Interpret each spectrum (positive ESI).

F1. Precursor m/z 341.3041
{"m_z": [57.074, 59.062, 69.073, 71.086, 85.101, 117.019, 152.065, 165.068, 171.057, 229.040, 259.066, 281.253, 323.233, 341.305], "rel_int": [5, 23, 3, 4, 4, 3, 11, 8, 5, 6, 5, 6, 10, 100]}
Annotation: Ion formula probably C21H41O3+. This ion alone may not settle the call. Eluted at 207 s.

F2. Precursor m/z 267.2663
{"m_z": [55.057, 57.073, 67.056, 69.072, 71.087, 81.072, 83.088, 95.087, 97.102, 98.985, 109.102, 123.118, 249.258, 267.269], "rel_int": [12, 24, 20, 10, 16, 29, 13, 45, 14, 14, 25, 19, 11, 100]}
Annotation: The ion is C18H35O+. This scan alone may not settle the call. Eluted at 229 s.

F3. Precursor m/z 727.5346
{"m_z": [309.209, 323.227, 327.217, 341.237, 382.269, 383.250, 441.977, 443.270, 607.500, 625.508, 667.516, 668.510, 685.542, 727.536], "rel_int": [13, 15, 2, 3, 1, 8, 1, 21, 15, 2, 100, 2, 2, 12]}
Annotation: Precursor loses C2H4O2 to 667.516. Tentative formulas, best first: C40H76N2O7P+ (97% of fragment height). Eluted at 199 s.

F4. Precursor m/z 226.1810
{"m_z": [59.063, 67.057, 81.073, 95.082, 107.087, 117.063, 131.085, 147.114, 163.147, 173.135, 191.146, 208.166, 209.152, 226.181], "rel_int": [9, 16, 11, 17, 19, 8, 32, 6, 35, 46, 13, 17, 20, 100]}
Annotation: The ion is C13H24NO2+. This scan alone may not settle the call. Eluted at 204 s.

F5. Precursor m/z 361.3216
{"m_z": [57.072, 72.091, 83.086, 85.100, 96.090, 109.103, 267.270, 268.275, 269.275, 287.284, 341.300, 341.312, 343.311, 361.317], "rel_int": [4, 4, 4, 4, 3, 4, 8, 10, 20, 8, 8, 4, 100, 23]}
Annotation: Ion formula probably C21H43O4+. The selected precursor is its M+2 isotope peak. Eluted at 222 s.

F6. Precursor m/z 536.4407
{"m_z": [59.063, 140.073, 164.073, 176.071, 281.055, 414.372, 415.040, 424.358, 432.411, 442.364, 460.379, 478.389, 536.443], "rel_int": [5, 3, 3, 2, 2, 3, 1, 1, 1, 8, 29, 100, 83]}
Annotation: Tentative formulas, best first: C31H58N3O4+ (75% of fragment height). Eluted at 208 s.

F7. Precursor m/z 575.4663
{"m_z": [353.259, 403.352, 417.375, 433.324, 433.344, 447.344, 461.359, 513.246, 515.248, 521.428, 539.423, 539.444, 557.455, 575.464], "rel_int": [2, 6, 3, 7, 3, 10, 3, 3, 4, 3, 2, 6, 35, 100], "ion": ["", "", "C28H49O2+ (C8H14O3 lost)", "", "", "C28H47O4+ (C8H16O lost)", "", "", "", "", "", "C36H59O3+ (2 H2O lost)", "C36H61O4+ (H2O lost)", "C36H63O5+ precursor"]}
Annotation: Ion formula probably C36H63O5+. Eluted at 180 s.

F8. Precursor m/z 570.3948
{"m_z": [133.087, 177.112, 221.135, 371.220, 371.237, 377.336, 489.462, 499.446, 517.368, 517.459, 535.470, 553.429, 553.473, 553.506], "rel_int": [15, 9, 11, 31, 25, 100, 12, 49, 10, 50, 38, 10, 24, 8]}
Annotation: Ion formula probably C31H56NO8+. This scan alone may not settle the call. Eluted at 188 s.

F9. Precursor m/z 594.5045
{"m_z": [279.231, 391.355, 405.371, 411.316, 417.324, 419.395, 447.342, 477.397, 513.443, 523.451, 541.459, 559.470, 577.478, 594.505], "rel_int": [6, 5, 4, 2, 3, 3, 4, 6, 3, 7, 16, 100, 46, 13], "ion": ["C18H31O2+", "C26H47O2+", "C27H49O2+ (C9H19NO3 lost)", "", "", "", "", "", "", "C36H59O2+ (H9NO3 lost)", "C36H61O3+ (2 H2O + NH3 lost)", "C36H63O4+ (H2O + NH3 lost)", "", "C36H68NO5+ precursor"]}
Annotation: C36H68NO5+; most likely C36H64O5 as [M+NH4]+. No structure assigned. Eluted at 191 s.

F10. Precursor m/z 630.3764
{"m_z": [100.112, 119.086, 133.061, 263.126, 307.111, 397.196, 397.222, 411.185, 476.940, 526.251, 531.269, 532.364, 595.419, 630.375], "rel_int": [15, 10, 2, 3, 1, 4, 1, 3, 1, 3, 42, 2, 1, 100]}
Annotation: Small ions: 119.086 C9H11+, 100.112 C6H14N+. Eluted at 178 s.

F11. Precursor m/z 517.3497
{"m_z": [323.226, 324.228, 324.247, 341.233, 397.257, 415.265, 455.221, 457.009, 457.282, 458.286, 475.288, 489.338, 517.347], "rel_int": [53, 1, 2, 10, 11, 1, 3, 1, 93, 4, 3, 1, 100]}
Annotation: Ion formula probably C29H50NaO6+. This ion alone may not settle the call. Some main peaks are unassigned, so the spectrum may be mixed. Eluted at 237 s.

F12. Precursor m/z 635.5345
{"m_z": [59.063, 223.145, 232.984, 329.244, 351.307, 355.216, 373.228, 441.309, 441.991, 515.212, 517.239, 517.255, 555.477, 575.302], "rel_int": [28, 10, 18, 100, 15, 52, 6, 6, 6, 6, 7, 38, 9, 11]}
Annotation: Ion formula probably C38H71N2O5+. This ion alone may not settle the call. Eluted at 196 s.

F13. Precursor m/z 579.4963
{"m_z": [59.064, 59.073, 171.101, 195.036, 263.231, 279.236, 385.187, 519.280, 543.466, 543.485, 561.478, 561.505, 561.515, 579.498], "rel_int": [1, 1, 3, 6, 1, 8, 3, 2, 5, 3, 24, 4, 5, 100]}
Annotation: Ion formula probably C36H67O5+. This scan alone may not settle the call. Eluted at 190 s.

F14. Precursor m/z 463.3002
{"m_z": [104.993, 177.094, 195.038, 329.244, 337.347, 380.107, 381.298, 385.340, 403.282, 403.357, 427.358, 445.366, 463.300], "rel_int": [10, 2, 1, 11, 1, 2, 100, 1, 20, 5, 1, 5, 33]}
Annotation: Precursor loses C2H4O2 to 403.282. Tentative formulas, best first: C22H43N2O8+ (68% of fragment height). Eluted at 221 s.

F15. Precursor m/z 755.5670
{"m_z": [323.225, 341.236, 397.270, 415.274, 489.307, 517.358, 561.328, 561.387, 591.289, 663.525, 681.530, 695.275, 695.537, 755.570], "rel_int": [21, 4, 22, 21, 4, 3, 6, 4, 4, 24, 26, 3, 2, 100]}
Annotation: Tentative formulas, best first: C42H80N2O7P+ (77% of fragment height). Eluted at 235 s.

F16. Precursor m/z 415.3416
{"m_z": [57.035, 57.074, 71.086, 75.045, 95.086, 109.102, 123.116, 131.069, 137.142, 267.268, 303.088, 341.307, 355.261, 415.340], "rel_int": [1, 3, 2, 4, 3, 3, 2, 5, 2, 12, 2, 5, 2, 100], "ion": ["", "", "C5H11+", "C3H7O2+", "C7H11+", "C8H13+", "C9H15+", "C6H11O3+", "", "C18H35O+ (C6H12O4 lost)", "", "C21H41O3+ (C3H6O2 lost)", "", "C24H47O5+ precursor"]}
Annotation: Ion formula probably C24H47O5+. Eluted at 205 s.

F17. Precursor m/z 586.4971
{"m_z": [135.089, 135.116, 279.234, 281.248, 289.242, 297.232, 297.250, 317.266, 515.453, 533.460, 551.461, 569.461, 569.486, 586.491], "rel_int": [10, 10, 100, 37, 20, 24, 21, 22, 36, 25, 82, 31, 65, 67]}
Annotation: Precursor loses H2O + NH3 to 551.461. Small ions: 135.116 C10H15+. Eluted at 172 s.

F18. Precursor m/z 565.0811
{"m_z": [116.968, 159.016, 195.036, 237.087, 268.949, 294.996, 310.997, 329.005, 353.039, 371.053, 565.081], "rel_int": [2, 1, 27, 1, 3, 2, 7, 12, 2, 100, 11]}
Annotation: Tentative formulas, best first: C16H27N2O16P2+ (95% of fragment height); C27H22N2O8PS+ (100% of fragment height). Eluted at 219 s.

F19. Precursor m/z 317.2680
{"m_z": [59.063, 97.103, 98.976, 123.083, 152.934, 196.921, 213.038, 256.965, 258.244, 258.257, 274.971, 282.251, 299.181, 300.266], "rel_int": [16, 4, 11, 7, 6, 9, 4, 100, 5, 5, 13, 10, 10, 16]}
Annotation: C18H37O4+; most likely C18H36O4 as [M+H]+. No structure assigned. Some main peaks are unassigned, so the spectrum may be mixed. Eluted at 187 s.

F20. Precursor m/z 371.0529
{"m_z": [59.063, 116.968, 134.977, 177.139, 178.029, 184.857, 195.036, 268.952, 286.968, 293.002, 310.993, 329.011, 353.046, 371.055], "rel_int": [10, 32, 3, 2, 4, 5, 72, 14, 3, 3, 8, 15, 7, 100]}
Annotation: Likely metal adduct ion. Eluted at 236 s.

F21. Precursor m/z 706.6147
{"m_z": [184.072, 253.252, 271.255, 327.289, 345.298, 362.324], "rel_int": [4, 14, 2, 73, 100, 44], "ion": ["", "C17H33O+", "", "C20H39O3+", "C20H41O4+", ""]}
Annotation: Tentatively the lipid MG 17:0 (C20H40O4, [2M+NH4]+). This ion alone may not settle the call. Eluted at 200 s.

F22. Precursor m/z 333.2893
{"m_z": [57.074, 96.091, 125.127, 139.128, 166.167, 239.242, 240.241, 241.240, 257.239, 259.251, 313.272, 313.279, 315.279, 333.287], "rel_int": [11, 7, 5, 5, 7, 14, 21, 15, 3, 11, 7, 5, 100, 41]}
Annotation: Precursor loses H2O to 315.279. Tentative formulas, best first: C21H37N2O+ (27% of fragment height). Top candidate: [M+H]+ of C21H36N2O. Eluted at 171 s.

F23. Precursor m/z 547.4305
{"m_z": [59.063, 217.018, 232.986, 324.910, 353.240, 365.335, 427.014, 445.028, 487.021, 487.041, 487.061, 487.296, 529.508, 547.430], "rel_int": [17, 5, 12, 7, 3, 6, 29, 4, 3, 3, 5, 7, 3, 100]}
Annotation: Ion formula probably C29H59N2O7+. This ion alone may not settle the call. Eluted at 216 s.

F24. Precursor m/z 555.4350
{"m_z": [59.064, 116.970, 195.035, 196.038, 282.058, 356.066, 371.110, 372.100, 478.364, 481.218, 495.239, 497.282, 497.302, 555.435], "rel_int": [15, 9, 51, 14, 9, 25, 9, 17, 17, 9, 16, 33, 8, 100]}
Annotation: Ion formula probably C31H59N2O6+. This ion alone may not settle the call. Eluted at 218 s.

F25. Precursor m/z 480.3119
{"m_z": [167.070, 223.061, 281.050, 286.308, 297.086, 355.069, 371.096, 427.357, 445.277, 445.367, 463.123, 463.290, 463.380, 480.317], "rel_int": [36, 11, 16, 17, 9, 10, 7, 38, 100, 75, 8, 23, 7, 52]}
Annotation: Precursor loses NH3 to 463.290, H2O + NH3 to 445.277. Eluted at 232 s.

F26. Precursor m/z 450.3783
{"m_z": [57.037, 57.073, 71.088, 75.045, 85.103, 95.087, 131.070, 267.267, 285.278, 341.304, 415.341, 433.351, 450.377], "rel_int": [1, 1, 1, 2, 1, 1, 3, 6, 1, 57, 100, 18, 14], "ion": ["", "", "", "", "", "", "", "", "", "C21H41O3+ (C3H11NO3 lost)", "C24H47O5+ (H2O + NH3 lost)", "C24H49O6+ (NH3 lost)", "C24H52NO6+ precursor"]}
Annotation: [M+NH4]+ of C24H48O6; a weak lead is 3-(2,3-Dihydroxypropoxy)-2-hydroxypropyl stearate, CCCCCCCCCCCCCCCCCC(=O)OCC(O)COCC(O)CO or something close to it. Class: Glycerolipids. Eluted at 203 s.
Candidates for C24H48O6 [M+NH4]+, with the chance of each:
3-(2,3-Dihydroxypropoxy)-2-hydroxypropyl stearate, CCCCCCCCCCCCCCCCCC(=O)OCC(O)COCC(O)CO (0.65)
CC(C)CCCCCCCCCCCCCCC(=O)OCC(O)COCC(O)CO (0.09)
CCCCCCCCCCCCCCCCCC(=O)OC(CO)COCC(O)CO (0.04)
[2-(2,3-dihydroxypropoxy)-3-hydroxypropyl] octadecanoate, CCCCCCCCCCCCCCCCCC(=O)OCC(CO)OCC(O)CO (0.04)
something else (0.18)

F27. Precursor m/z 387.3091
{"m_z": [59.064, 81.069, 98.103, 109.097, 180.980, 193.063, 195.032, 195.041, 257.242, 313.273, 327.078, 327.097, 328.089, 369.279], "rel_int": [11, 4, 2, 5, 3, 8, 5, 15, 4, 100, 6, 3, 7, 4], "ion": ["", "", "", "", "", "", "", "", "", "C19H37O3+ (C3H6O2 lost)", "", "", "", ""]}
Annotation: C22H43O5+; most likely C22H42O5 as [M+H]+. No structure assigned. Class: Glycerolipids. Eluted at 210 s.

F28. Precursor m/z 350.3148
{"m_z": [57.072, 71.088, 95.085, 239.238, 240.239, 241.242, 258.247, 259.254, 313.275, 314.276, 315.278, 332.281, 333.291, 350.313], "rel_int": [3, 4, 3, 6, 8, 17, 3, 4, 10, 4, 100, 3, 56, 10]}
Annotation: Precursor loses NH3 to 333.291, H2O + NH3 to 315.278. Tentative formulas, best first: C21H40N3O+ (58% of fragment height). Top candidate: [M+H]+ of C21H39N3O. If C21H40N3O+: peaks explained: 333.291 C21H37N2O+, 315.278 C21H35N2+, 239.238 C16H31O+. Eluted at 171 s.

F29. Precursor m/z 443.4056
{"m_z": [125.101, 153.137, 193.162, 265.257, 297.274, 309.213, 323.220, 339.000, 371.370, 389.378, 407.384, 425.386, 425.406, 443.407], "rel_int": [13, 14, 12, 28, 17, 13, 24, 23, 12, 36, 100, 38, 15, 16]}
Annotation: The ion is C27H55O4+. This scan alone may not settle the call. Eluted at 184 s.

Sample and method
Source: Homo sapiens
Study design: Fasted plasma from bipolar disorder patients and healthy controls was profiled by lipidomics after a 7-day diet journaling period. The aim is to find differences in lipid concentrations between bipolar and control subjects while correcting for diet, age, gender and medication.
Run details: clinical group: healthy control; method: positive mode QTOF; material: fasted plasma
Project: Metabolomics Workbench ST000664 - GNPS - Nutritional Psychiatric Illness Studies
